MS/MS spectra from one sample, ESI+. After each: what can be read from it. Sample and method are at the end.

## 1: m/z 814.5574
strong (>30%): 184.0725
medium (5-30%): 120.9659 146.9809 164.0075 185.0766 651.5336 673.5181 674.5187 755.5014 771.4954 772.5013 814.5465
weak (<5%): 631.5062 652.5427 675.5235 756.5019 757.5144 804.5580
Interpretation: Ion formula probably C44H81NO10P+. Class: Glycerophospholipids. Eluted at 8.9 min.
Assigned peaks: 673.5181 C38H74O7P+
Ranked candidates: 9% p-isopgf2-pc, CCCCCCCCCCCCCCCC(=O)OCC(COP(=O)([O-])OCC[N+](C)(C)C)OC(=O)CCCC=CCC1C(O)CC(O)C1C=CC(O)CCCCC as [M+H-H2O]+; 4% CCCCCCCCCCCCCCC=COCC(COP(=O)([O-])OCC[N+](C)(C)C)OC(=O)CCCC=CCC1C(O)CC(=O)C1C=CC(O)CCCCC as [M+H]+; 87% none of these

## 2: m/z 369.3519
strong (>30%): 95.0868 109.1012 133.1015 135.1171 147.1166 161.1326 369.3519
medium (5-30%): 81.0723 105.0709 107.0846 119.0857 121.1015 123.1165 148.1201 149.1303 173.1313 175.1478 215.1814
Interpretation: Tentatively 5beta-cholestane-3alpha,7alpha-diol, CC(C)CCCC(C)C1CCC2C3C(O)CC4CC(O)CCC4(C)C3CCC12C or a related isomer (C27H48O2, [M+H-2H2O]+). Class: Steroids and steroid derivatives. Eluted at 10.5 min.
Assigned peaks: 107.0846 C8H11+; 109.1012 C8H13+; 119.0857 C9H11+; 121.1015 C9H13+; 123.1165 C9H15+; 133.1015 C10H13+; 135.1171 C10H15+; 147.1166 C11H15+; 161.1326 C12H17+; 173.1313 C13H17+; 175.1478 C13H19+; 369.3519 C27H45+ (precursor)
Ranked candidates for C27H48O2 [M+H-2H2O]+: 13% 5-beta-cholestan-3-beta,6-beta-diol, CC(C)CCCC(C)C1CCC2C3CC(O)C4CC(O)CCC4(C)C3CCC12C; 6% CC(C)CCCC(C)C1CCC2C3CCC4CC(O)CC(O)C4(C)C3CCC12C; 5% 5beta-cholestane-3alpha,7alpha-diol, CC(C)CCCC(C)C1CCC2C3C(O)CC4CC(O)CCC4(C)C3CCC12C; 5% 5alpha-Hydroxycholesterol, CC(C)CCCC(C)C1CCC2C3CCC4(O)CC(O)CCC4(C)C3CCC12C; 71% none of these

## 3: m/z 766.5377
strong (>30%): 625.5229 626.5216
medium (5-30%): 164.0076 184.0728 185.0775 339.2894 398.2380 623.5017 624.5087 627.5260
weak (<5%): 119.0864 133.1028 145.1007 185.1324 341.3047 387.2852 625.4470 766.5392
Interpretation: Ion formula C43H77NO8P+; adduct and structure open. Eluted at 7.4 min.

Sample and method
Organism: Mus musculus
MS platform: impact
Preparation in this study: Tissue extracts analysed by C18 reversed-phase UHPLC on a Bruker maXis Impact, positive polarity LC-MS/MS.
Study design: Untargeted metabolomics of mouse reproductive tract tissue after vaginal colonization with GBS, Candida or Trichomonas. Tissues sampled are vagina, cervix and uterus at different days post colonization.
This injection: method: C18 RP-UHPLC positive maXis Impact; treatment: Candida colonization; material: cervix
MassIVE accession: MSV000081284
